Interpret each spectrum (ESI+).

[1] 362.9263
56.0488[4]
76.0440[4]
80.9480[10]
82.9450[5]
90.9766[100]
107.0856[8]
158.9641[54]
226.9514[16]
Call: Likely salt cluster ion: C5H5O10Na6+. Estimated probability 0.94. Elutes at 4.0 min.

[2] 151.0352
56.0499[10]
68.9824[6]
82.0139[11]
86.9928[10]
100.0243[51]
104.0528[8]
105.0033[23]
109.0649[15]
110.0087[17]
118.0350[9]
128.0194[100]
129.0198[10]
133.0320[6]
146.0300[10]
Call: Likely magnesium adduct ion: MgC5H7N2O2+. Estimated probability 0.79. Elutes at 3.5 min.

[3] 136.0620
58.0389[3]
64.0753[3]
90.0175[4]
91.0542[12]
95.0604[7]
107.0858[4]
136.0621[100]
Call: Tentative composition C5H6N5+. This scan alone may not settle the call. Elutes at 4.1 min.

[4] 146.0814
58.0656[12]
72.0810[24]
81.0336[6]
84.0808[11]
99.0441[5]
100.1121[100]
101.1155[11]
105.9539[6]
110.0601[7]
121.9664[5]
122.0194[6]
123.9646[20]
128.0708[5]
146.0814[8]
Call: Tentative composition C6H12NO3+. Some main peaks are unassigned, so the spectrum may be mixed. Elutes at 3.7 min.

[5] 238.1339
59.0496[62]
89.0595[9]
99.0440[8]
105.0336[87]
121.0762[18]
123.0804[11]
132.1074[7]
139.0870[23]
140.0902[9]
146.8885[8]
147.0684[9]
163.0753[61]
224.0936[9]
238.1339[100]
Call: Low-mass fragments fit 59.0496 C3H7O+. No confident formula. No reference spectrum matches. Elutes at 3.9 min.

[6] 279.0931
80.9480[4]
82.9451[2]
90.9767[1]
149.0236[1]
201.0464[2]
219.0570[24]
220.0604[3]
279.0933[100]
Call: Tentative composition C18H16OP+. Elutes at 4.2 min.

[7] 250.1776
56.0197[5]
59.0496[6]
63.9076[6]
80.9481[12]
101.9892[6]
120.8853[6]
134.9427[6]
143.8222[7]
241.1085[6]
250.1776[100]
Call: Ion formula C13H25NNaO2+; adduct and structure open. Another ion of the same compound would help confirm this. Elutes at 4.2 min.

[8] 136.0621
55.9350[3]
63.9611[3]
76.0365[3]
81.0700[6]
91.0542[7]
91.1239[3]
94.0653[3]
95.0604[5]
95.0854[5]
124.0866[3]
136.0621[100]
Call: Tentative composition C5H6N5+. This scan alone may not settle the call. Elutes at 3.6 min.

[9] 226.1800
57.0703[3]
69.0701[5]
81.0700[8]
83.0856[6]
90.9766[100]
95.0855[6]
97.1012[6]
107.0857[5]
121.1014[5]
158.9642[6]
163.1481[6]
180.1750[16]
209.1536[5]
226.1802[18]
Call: Tentative composition C13H24NO2+. Some main peaks are unassigned, so the spectrum may be mixed. Elutes at 3.8 min.

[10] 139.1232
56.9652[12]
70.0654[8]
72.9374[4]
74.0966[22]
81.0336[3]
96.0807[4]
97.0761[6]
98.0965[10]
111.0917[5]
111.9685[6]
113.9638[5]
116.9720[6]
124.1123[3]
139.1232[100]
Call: Tentative composition C8H15N2+. This scan alone may not settle the call. Estimated probability 0.72. Elutes at 3.4 min.
Peak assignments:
  70.0654 = C4H8N+
  74.0966 = C4H12N+
  96.0807 = C6H10N+
  97.0761 = C5H9N2+
  98.0965 = C6H12N+
  111.0917 = C6H11N2+
  139.1232 = C8H15N2+ precursor

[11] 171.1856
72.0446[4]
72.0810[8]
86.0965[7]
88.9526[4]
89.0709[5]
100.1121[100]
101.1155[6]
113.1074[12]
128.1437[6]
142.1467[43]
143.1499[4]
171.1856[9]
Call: Ion C10H23N2+, likely [M+H]+ of C10H22N2; structure open. Estimated probability 0.89. Elutes at 4.0 min.
Structure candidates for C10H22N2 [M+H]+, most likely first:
  N,N,N',N'-tetraethylethene-1,2-diamine, CCN(C=CN(CC)CC)CC: 17%
  something else: 83%
Peak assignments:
  72.0810 = C4H10N+
  86.0965 = C5H12N+
  100.1121 = C6H14N+
  113.1074 = C6H13N2+
  128.1437 = C8H18N+
  171.1856 = C10H23N2+ precursor

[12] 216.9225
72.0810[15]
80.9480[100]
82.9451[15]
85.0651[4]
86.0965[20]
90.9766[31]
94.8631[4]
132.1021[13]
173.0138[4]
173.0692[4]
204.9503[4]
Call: Likely salt cluster ion: C2O2ClF3Na3+. Estimated probability 0.97. Elutes at 3.5 min.

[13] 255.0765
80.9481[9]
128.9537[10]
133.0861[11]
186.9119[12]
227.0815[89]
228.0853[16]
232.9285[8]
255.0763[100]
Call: Tentative composition C14H11N2O3+. This scan alone may not settle the call. Estimated probability 0.74. Elutes at 3.9 min.
Peak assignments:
  227.0815 = C13H11N2O2+
  255.0763 = C14H11N2O3+ precursor

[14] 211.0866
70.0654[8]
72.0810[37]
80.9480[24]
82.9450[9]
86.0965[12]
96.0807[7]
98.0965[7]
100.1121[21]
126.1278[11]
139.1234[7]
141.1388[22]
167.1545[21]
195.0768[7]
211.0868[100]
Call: Tentative composition C13H11N2O+. This spectrum alone may not be enough to confirm it. Elutes at 4.1 min.

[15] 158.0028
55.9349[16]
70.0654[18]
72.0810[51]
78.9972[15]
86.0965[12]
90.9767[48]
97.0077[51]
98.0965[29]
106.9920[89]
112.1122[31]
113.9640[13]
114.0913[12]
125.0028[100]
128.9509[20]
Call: No confident formula. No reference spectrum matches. Elutes at 4.0 min.

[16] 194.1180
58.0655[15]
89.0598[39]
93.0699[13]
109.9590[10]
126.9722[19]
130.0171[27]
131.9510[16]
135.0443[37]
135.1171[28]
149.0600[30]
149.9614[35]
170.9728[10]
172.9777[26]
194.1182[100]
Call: Ion formula C11H16NO2+; adduct and structure open. This scan alone may not settle the call. Elutes at 4.2 min.

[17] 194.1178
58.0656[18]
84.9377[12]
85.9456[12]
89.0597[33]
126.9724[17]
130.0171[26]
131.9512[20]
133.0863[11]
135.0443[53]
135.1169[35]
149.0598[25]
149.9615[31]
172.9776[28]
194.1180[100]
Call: Ion formula C11H16NO2+; adduct and structure open. This scan alone may not settle the call. Elutes at 3.8 min.

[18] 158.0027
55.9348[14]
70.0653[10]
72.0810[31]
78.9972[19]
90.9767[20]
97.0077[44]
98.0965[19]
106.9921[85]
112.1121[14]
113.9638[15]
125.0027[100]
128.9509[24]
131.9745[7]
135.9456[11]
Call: No confident formula. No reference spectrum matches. Elutes at 3.4 min.

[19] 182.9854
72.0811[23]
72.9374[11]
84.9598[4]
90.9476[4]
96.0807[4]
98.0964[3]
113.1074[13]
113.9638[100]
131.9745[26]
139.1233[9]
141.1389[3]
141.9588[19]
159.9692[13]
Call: Likely inorganic or metal-containing ion. Estimated probability 0.80. Elutes at 4.1 min.

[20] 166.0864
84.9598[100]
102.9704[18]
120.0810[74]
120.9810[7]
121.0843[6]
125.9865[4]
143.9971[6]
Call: Ion formula C9H12NO2+; adduct and structure open. This scan alone may not settle the call. Some main peaks are unassigned, so the spectrum may be mixed. Elutes at 3.6 min.

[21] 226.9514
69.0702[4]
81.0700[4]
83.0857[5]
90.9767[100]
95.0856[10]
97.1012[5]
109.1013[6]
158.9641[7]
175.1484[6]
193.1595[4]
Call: Likely salt cluster ion: C3H3O6Na4+. Estimated probability 0.97. Elutes at 4.2 min.

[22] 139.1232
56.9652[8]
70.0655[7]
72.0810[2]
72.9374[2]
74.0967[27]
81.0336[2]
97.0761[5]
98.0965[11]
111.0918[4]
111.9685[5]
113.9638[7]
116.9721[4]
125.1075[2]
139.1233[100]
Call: Tentative composition C8H15N2+. Possibly formed in the source. Estimated probability 0.79. Elutes at 3.9 min.
Peak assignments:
  70.0655 = C4H8N+
  72.0810 = C4H10N+
  74.0967 = C4H12N+
  97.0761 = C5H9N2+
  98.0965 = C6H12N+
  111.0918 = C6H11N2+
  125.1075 = C7H13N2+
  139.1233 = C8H15N2+ precursor

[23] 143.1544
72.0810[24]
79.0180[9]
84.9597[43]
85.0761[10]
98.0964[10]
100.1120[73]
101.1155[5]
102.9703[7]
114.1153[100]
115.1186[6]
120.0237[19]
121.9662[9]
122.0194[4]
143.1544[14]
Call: Ion C8H19N2+, likely [M+H]+ of C8H18N2; structure open. Estimated probability 0.74. Elutes at 3.4 min.
Peak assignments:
  72.0810 = C4H10N+
  85.0761 = C4H9N2+
  98.0964 = C6H12N+
  100.1120 = C6H14N+
  143.1544 = C8H19N2+ precursor

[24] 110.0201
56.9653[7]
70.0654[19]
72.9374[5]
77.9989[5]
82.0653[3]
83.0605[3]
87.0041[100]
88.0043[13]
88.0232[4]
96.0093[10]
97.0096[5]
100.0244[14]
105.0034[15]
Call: Likely magnesium adduct ion: MgC2H4N3O+. Estimated probability 0.91. Elutes at 3.9 min.

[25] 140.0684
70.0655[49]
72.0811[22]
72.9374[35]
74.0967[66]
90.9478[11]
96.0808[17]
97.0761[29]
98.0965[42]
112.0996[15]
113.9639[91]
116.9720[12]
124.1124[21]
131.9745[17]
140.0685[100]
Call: Low-mass fragments fit 72.0811 C4H10N+, 70.0655 C4H8N+. No confident formula. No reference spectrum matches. Elutes at 4.0 min.

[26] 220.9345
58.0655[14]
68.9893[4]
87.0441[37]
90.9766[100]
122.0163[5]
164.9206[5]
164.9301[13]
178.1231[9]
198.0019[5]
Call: Likely inorganic or metal-containing ion. Estimated probability 0.80. Elutes at 3.8 min.

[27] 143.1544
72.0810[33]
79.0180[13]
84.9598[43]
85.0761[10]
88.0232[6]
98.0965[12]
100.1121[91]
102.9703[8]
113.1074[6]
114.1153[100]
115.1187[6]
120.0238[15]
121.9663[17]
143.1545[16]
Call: Ion C8H19N2+, likely [M+H]+ of C8H18N2; structure open. Estimated probability 0.74. Elutes at 4.0 min.
Peak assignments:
  72.0810 = C4H10N+
  85.0761 = C4H9N2+
  98.0965 = C6H12N+
  100.1121 = C6H14N+
  113.1074 = C6H13N2+
  143.1545 = C8H19N2+ precursor

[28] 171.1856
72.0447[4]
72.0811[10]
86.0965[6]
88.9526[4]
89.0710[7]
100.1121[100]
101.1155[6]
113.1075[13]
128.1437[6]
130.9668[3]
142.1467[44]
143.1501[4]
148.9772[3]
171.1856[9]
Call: Ion C10H23N2+, likely [M+H]+ of C10H22N2; structure open. Estimated probability 0.89. Elutes at 3.6 min.
Structure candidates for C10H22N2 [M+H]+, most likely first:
  N,N,N',N'-tetraethylethene-1,2-diamine, CCN(C=CN(CC)CC)CC: 17%
  something else: 83%
Peak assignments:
  72.0811 = C4H10N+
  86.0965 = C5H12N+
  100.1121 = C6H14N+
  113.1075 = C6H13N2+
  128.1437 = C8H18N+
  171.1856 = C10H23N2+ precursor

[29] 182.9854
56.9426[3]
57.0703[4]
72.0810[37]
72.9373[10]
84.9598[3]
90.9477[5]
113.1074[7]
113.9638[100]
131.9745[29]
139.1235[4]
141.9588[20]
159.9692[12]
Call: Likely iron adduct ion: FeC5H7N2O2+. Estimated probability 0.82. Elutes at 3.5 min.

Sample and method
Organism or sample type: Parabacteroides merdae
Mass spectrometer: Q Exactive
Preparation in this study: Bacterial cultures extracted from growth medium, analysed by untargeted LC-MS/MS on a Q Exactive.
Sample: treatment: no bile acids (control); time: 72 h; material: bacterial culture; strain: G000433955 | Parabacteroides merdae CL03T12C32
Title: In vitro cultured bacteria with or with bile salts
Tags: Bile acids, Mono-culture
